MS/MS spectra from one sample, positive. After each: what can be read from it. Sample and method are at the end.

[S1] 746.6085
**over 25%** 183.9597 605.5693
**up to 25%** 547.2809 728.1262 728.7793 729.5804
Ion formula probably C42H85NO7P+. A better scan would help confirm this. Some main peaks are unassigned, so the spectrum may be mixed. Retention 75.6 min.

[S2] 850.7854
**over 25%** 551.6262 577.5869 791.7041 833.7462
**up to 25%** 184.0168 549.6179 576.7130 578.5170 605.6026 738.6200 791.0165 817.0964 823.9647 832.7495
Ion formula probably C53H104NO6+. Retention 75.6 min.

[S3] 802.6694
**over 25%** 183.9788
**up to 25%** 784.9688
Ion formula probably C46H93NO7P+. Retention 77.2 min.

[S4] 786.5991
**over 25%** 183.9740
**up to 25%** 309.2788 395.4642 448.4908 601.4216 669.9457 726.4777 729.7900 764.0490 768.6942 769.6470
Ion formula probably C44H85NO8P+. A better scan would help confirm this. Some main peaks are unassigned, so the spectrum may be mixed. Retention 77.5 min.

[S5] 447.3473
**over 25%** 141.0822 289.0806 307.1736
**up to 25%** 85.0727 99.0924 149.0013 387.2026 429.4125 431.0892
Ion formula probably C28H47O4+. Another ion of the same compound would help confirm this. Some main peaks are unassigned, so the spectrum may be mixed. Retention 77.8 min.

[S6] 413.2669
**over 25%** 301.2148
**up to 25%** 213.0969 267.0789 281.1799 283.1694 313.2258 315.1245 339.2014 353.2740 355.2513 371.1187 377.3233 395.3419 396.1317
Ion formula probably C24H38NaO4+. (p = 0.70). Retention 77.9 min.
Peak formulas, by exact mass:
301.2148 C18H30NaO2+ (loss of C6H8O2)

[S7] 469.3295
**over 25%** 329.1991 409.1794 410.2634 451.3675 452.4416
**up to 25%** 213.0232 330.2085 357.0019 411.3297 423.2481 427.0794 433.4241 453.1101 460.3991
Ion formula probably C28H46NaO4+. Another ion of the same compound would help confirm this. Retention 78.0 min.

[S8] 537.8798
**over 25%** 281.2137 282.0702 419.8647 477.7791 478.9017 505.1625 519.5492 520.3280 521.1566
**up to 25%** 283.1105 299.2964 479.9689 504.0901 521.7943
Reads as inorganic or metal-containing ion. A better scan would help confirm this. (p = 0.78). Retention 78.4 min.

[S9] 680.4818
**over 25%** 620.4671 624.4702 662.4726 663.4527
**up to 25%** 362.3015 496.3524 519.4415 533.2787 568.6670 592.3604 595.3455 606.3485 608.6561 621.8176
Ion formula probably C42H67NO4P+. Another ion of the same compound would help confirm this. Retention 78.6 min.

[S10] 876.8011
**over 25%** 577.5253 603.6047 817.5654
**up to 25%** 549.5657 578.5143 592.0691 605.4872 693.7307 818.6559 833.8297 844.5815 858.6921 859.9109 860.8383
Ion formula probably C55H106NO6+. Retention 79.6 min.

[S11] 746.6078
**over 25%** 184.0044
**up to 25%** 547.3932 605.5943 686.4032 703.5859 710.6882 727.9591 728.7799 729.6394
Ion formula probably C42H85NO7P+. A better scan would help confirm this. Retention 79.8 min.

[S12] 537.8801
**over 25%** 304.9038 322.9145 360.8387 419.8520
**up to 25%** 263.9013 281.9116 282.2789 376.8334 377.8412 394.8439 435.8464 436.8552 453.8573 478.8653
Reads as inorganic or metal-containing ion. (p = 0.80). Retention 80.5 min.

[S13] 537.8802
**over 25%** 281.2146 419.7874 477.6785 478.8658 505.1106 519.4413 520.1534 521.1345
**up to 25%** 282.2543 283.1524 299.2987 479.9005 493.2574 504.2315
Reads as inorganic or metal-containing ion. A better scan would help confirm this. (p = 0.78). Retention 82.6 min.

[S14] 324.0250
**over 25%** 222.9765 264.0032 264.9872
Formula candidates: C11H12NNaO7P+ 0.23; C6H16NO10P2+ 0.09. Neutral losses: C2H4O2 to 264.0032. Retention 82.7 min.

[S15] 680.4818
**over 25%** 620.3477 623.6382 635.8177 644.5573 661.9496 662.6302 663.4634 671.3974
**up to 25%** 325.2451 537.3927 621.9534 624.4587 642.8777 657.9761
Ion formula probably C42H67NO4P+. Another ion of the same compound would help confirm this. Retention 83.9 min.

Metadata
Sample origin: Homo sapiens
Mass spectrometer: LTQ Orbitrap Velos
Preparation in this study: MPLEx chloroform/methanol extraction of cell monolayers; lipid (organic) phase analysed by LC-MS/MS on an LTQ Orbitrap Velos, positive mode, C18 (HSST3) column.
Sample metadata: time: 12 h; extract: MPLEx chloroform/methanol, organic phase (lipids); treatment: pandemic H1N1 influenza virus (Cal04); method: lipidomics LC-MS/MS, positive mode, C18 column, LTQ Orbitrap Velos; material: cultured lung cells, lipid extract; strain: Calu-3
Data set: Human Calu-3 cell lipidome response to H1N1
